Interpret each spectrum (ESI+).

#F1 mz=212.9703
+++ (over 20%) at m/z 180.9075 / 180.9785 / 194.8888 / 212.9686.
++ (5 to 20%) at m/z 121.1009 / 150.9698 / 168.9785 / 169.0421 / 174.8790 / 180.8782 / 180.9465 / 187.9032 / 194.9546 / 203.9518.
Reads as inorganic or metal-containing ion. Retention time: 3.2 min.

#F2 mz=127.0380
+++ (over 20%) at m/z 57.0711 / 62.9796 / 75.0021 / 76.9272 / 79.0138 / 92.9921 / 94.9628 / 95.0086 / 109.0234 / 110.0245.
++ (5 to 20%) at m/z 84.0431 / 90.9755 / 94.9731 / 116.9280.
Tentative composition C6H7O3+. A better scan would help confirm this. Much of the strong signal is not assigned to this ion. Retention time: 3.3 min.

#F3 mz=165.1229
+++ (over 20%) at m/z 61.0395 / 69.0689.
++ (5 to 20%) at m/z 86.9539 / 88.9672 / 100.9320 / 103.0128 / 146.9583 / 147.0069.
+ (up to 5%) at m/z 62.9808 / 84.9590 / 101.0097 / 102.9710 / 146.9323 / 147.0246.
Tentative composition C6H17N2O3+. Retention time: 3.8 min.

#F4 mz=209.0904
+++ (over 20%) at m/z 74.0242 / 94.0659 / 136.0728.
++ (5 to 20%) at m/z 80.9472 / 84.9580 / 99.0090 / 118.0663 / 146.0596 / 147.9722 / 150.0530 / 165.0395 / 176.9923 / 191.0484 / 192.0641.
Precursor loses NH3 to 192.0641. [M+H]+ of C10H12N2O3; best candidate, uncertain: Kynurenine, Nc1ccccc1C(=O)CC(N)C(=O)O. Retention time: 3.8 min.

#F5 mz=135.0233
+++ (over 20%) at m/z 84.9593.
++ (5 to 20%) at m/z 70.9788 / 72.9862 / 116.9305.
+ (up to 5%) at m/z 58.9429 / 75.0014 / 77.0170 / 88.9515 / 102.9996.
Reads as inorganic or metal-containing ion. Retention time: 3.9 min.

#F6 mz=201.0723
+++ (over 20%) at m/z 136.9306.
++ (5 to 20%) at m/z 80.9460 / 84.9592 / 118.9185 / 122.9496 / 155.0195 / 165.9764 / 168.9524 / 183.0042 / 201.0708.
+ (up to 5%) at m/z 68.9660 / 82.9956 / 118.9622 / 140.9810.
Reads as inorganic or metal-containing ion. Retention time: 3.9 min.

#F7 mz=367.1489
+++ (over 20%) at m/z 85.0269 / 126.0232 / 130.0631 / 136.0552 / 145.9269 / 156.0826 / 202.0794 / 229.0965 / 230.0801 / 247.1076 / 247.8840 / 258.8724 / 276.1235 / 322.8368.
Tentative composition C17H23N2O7+. A better scan would help confirm this. Much of the strong signal is not assigned to this ion. Retention time: 4.0 min.

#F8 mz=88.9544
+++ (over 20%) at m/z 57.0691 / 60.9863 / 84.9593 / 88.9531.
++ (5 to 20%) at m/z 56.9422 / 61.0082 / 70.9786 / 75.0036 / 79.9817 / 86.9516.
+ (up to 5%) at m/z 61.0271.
Reads as inorganic or metal-containing ion. Retention time: 4.1 min.

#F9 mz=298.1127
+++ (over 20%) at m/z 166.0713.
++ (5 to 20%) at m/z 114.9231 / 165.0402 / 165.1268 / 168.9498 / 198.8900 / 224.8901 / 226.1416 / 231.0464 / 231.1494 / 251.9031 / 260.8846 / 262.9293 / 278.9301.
Precursor loses C5H8O4 to 166.0713. Tentative composition C11H16N5O5+. Class: Purine nucleosides. Retention time: 4.2 min.

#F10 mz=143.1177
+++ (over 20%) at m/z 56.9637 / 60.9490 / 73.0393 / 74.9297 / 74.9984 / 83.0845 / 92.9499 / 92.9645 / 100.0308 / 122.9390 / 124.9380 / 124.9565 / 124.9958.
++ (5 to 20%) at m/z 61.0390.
Tentative composition C7H15N2O+. Much of the strong signal is not assigned to this ion. Retention time: 4.3 min.

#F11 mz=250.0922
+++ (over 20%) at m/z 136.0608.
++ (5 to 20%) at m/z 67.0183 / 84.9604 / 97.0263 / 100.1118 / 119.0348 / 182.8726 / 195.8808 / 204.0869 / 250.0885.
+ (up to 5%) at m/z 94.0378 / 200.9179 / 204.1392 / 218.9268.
No confident formula. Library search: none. Retention time: 4.3 min.

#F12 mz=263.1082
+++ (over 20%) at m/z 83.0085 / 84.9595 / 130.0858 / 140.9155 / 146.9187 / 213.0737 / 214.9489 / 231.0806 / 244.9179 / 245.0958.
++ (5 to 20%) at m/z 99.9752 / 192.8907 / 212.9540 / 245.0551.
No confident formula. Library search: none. Retention time: 4.4 min.

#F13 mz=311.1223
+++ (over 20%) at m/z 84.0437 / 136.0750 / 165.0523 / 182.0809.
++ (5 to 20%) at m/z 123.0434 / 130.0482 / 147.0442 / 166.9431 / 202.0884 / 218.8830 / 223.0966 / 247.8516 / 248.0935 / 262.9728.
Precursor loses C5H7NO3 to 182.0809. The ion is C14H19N2O6+. Class: Carboxylic acids and derivatives. A better scan would help confirm this. Retention time: 4.6 min.

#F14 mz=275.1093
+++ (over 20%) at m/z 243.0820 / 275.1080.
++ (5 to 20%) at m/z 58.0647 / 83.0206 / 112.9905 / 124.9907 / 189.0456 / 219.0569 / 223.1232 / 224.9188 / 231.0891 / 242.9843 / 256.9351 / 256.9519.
Precursor loses CH4O to 243.0820. No confident formula. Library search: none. Retention time: 5.2 min.

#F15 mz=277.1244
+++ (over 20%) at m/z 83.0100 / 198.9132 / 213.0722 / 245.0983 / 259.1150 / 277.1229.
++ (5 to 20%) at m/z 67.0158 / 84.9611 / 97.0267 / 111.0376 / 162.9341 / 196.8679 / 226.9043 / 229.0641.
Precursor loses CH4O to 245.0983. Ranked ion formulas (unconfirmed): C16H21O2S+ 0.08. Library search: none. Retention time: 5.3 min.

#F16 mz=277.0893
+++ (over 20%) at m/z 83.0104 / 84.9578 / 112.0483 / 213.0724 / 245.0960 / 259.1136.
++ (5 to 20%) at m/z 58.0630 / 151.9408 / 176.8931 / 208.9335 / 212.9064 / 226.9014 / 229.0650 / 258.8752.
Precursor loses CH2O2 + H2O to 213.0724. No confident formula. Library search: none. Retention time: 5.4 min.

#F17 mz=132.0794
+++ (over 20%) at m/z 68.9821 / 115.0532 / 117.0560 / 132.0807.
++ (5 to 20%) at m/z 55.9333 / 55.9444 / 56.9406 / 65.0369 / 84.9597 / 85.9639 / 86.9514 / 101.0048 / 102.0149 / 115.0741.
Precursor loses NH3 to 115.0532. The ion is C9H10N+. Retention time: 5.5 min.

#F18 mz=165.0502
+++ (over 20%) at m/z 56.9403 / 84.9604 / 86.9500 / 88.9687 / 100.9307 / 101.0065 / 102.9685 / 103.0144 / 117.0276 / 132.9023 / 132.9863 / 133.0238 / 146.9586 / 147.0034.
Precursor loses CH4O to 133.0238. No confident formula. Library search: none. Retention time: 5.9 min.

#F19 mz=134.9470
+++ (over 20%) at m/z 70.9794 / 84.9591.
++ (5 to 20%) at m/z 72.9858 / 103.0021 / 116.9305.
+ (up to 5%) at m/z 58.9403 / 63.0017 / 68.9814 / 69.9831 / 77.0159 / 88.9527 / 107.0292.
Reads as inorganic or metal-containing ion. Retention time: 6.1 min.

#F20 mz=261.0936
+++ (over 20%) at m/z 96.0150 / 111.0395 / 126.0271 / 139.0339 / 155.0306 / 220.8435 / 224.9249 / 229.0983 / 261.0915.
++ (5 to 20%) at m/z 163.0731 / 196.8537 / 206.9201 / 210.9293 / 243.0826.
Precursor loses H2O to 243.0826. No confident formula. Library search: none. Retention time: 6.2 min.

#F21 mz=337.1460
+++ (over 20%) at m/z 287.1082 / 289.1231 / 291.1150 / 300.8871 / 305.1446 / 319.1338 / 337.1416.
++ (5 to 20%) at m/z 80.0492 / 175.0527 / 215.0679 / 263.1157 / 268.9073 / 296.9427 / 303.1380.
Precursor loses H2O to 319.1338. No confident formula. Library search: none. Retention time: 6.6 min.

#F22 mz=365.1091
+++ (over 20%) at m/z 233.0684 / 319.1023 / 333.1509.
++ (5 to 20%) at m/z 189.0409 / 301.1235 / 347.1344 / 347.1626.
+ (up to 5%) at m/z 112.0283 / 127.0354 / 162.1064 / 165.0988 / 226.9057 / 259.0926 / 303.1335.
Precursor loses CH2O2 to 319.1023, C5H8O4 to 233.0684. No confident formula. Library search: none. Retention time: 6.6 min.

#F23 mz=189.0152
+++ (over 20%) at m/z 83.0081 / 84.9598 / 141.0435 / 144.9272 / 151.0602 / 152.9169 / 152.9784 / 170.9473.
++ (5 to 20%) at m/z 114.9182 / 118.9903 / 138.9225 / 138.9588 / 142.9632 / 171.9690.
Reads as inorganic or metal-containing ion. Retention time: 6.8 min.

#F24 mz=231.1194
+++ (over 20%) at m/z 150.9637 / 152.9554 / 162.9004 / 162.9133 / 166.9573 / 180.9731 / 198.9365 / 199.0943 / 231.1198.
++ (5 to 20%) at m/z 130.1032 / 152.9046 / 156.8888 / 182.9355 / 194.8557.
Precursor loses CH4O to 199.0943. No confident formula. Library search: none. Retention time: 6.8 min.

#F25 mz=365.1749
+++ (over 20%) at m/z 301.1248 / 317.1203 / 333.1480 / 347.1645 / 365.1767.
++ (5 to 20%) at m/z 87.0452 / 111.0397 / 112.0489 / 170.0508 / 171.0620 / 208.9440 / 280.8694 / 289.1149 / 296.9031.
Precursor loses H2O to 347.1645, CH4O to 333.1480. No confident formula. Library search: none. Retention time: 6.9 min.

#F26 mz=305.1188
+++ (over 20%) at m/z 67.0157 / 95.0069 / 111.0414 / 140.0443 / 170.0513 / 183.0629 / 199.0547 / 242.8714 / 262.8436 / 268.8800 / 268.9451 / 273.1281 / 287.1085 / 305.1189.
Precursor loses H2O to 287.1085. No confident formula. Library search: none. Retention time: 6.9 min.

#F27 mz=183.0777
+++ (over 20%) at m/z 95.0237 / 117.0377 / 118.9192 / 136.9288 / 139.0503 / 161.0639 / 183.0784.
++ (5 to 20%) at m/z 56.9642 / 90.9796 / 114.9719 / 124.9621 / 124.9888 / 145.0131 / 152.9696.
No confident formula. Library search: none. Retention time: 7.0 min.

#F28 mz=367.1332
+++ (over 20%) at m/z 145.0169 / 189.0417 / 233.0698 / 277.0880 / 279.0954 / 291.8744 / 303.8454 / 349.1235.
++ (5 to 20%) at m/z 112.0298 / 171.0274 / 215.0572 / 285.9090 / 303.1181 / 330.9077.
Precursor loses H2O to 349.1235, CH2O2 + H2O to 303.1181. No confident formula. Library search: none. Retention time: 7.0 min.

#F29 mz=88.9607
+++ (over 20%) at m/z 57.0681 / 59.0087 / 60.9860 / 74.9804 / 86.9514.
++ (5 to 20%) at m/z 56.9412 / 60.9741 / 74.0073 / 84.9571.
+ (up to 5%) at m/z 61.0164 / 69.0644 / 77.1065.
Reads as inorganic or metal-containing ion. Retention time: 7.1 min.

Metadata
Organism or sample type: Mus musculus
MS platform: 6545 Q-TOF LC/MS
Preparation in this study: BALF extracted with chloroform-methanol-water (1:3:1); LC-MS/MS on Agilent 6545 Q-TOF, Poroshell 120 SB-C18 column (2.1 x 100 mm, 2.7 um), positive electrospray.
Treatment: IL-4 engineered extracellular vesicles
Latitude and longitude as deposited: 40.00 N, 83.02 W
Material: bronchoalveolar lavage fluid
Health: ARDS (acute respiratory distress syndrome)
Extract: chloroform-methanol-water (1:3:1)
Project: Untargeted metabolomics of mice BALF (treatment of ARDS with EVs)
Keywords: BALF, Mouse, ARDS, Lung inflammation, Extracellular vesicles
